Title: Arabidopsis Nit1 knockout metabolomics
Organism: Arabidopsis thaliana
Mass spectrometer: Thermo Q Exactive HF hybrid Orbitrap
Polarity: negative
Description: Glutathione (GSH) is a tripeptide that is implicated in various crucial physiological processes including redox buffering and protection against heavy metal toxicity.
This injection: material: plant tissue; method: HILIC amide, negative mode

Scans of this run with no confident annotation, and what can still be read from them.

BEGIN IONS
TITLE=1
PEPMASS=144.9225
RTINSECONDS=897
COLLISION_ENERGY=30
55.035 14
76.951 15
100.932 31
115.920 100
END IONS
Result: Likely inorganic or metal-containing ion. This scan alone may not settle the call. Confidence 0.74.

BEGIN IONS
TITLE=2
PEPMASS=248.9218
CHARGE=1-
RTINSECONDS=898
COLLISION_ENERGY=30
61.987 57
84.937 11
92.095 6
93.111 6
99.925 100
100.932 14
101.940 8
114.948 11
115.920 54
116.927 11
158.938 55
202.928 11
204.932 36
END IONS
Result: Likely inorganic or metal-containing ion. Confidence 0.80.

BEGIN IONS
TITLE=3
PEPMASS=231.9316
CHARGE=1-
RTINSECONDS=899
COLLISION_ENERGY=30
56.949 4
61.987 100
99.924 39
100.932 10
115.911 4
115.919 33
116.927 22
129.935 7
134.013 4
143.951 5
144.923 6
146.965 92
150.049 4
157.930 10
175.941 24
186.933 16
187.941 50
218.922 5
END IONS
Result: Likely inorganic or metal-containing ion. Confidence 0.80.

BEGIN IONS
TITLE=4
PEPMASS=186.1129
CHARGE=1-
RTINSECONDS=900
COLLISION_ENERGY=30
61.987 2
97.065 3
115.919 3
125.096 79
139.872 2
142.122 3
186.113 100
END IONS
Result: Tentatively 9-amino-9-oxononanoic acid, NC(=O)CCCCCCCC(=O)O (C9H17NO3, [M-H]-). Confidence 0.50.
Ranked candidates for C9H17NO3 [M-H]-: 9-amino-9-oxononanoic acid, NC(=O)CCCCCCCC(=O)O, p=0.50 | 8-amino-2-methyl-8-oxooctanoic acid, CC(CCCCCC(N)=O)C(=O)O, p=0.04 | none of these, p=0.46
